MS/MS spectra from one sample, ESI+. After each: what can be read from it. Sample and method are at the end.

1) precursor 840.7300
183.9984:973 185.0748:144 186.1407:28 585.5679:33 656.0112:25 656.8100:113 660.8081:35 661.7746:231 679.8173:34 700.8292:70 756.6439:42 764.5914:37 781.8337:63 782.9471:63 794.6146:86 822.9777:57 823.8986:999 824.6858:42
Ion formula probably C50H98NO8+. Some main peaks are unassigned, so the spectrum may be mixed. Observed at 3920 s.

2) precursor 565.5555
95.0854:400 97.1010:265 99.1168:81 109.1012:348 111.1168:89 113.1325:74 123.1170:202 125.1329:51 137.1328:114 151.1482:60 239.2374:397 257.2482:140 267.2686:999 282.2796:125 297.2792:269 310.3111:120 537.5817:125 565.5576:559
Ion formula probably C37H73O3+. Another ion of the same compound would help confirm this. Confidence 0.50. Observed at 3920 s.
Peaks:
95.0854 C7H11+
97.1010 C7H13+
99.1168 C7H15+
109.1012 C8H13+
111.1168 C8H15+
113.1325 C8H17+
123.1170 C9H15+
125.1329 C9H17+
137.1328 C10H17+
151.1482 C11H19+
239.2374 C16H31O+
257.2482 C16H33O2+
267.2686 C18H35O+
297.2792 C19H37O2+
565.5576 C37H73O3+ (precursor)

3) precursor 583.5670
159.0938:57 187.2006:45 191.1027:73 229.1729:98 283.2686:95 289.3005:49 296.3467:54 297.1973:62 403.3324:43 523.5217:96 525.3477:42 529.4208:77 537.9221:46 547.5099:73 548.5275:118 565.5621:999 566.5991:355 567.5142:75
Ion formula probably C37H75O4+. Observed at 3927 s.

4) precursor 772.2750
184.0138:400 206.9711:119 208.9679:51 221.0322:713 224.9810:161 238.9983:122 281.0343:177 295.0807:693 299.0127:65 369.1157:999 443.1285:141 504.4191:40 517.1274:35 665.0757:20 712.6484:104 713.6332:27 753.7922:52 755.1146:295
Reads as siloxane background ion. A better scan would help confirm this. Confidence 0.93. Observed at 3930 s.

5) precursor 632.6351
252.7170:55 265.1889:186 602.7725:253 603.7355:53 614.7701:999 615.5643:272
Reads as inorganic or metal-containing ion. Confidence 0.65. Observed at 3934 s.

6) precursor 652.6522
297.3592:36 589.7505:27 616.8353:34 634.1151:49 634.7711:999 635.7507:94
Reads as inorganic or metal-containing ion. Confidence 0.80. Observed at 3944 s.

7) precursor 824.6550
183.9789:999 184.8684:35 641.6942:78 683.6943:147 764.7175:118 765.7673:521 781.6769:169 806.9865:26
C48H91NO7P+; most likely C48H90NO7P as [M+H]+. No structure assigned. A better scan would help confirm this. Confidence 0.76. Observed at 3952 s.
Peaks:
641.6942 C46H89+

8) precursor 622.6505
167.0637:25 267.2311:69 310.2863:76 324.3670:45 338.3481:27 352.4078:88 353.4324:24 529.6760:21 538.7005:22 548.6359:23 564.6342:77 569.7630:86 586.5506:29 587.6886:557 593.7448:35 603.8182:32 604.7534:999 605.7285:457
Composition C41H84NO2+; not identified further. A better scan would help confirm this. Observed at 3975 s.

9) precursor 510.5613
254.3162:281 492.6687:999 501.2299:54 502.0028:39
Composition C34H72NO+; not identified further. A better scan would help confirm this. Observed at 3977 s.

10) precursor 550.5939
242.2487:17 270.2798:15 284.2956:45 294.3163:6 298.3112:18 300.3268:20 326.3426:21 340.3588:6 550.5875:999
Ranked ion formulas (unconfirmed): C37H76NO+ 0.82. Top candidate: [M+H]+ of C37H75NO. Under C37H76NO+: assigned ions: 340.3588 C22H46NO+, 326.3426 C21H44NO+, 300.3268 C19H42NO+, 298.3112 C19H40NO+, 294.3163 C20H40N+, 284.2956 C18H38NO+, 270.2798 C17H36NO+, 242.2487 C15H32NO+. Observed at 3979 s.

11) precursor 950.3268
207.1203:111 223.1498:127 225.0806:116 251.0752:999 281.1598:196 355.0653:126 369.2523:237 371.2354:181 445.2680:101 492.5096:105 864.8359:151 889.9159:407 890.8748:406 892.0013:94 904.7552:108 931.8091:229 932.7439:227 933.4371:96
Reads as siloxane background ion. A better scan would help confirm this. Confidence 0.93. Observed at 3983 s.

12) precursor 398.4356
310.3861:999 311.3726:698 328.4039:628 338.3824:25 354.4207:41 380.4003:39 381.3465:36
Composition C26H56NO+; not identified further. A better scan would help confirm this. Some main peaks are unassigned, so the spectrum may be mixed. Observed at 3986 s.

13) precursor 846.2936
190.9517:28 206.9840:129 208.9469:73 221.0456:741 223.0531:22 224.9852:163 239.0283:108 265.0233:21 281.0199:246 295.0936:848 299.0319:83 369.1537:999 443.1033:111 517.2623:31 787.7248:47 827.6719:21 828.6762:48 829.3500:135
Reads as siloxane background ion. A better scan would help confirm this. Confidence 0.93. Observed at 3987 s.

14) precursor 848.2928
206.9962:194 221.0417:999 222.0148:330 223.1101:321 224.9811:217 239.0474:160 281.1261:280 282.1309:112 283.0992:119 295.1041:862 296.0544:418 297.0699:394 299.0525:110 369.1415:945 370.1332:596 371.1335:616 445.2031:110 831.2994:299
Reads as siloxane background ion. A better scan would help confirm this. Confidence 0.93. Observed at 3987 s.

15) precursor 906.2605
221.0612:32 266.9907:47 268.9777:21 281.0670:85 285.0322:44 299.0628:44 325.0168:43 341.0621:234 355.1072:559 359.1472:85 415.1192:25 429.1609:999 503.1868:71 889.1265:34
Reads as siloxane background ion. A better scan would help confirm this. Confidence 0.93. Observed at 3989 s.

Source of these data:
Organism or sample type: Homo sapiens
Instrument: LTQ Orbitrap Velos
Run details: material: primary lung fibroblasts; treatment: mock infection (no virus); method: lipidomics LC-MS/MS, positive mode, HSS T3, LTQ Orbitrap Velos; time: 12 h
Study: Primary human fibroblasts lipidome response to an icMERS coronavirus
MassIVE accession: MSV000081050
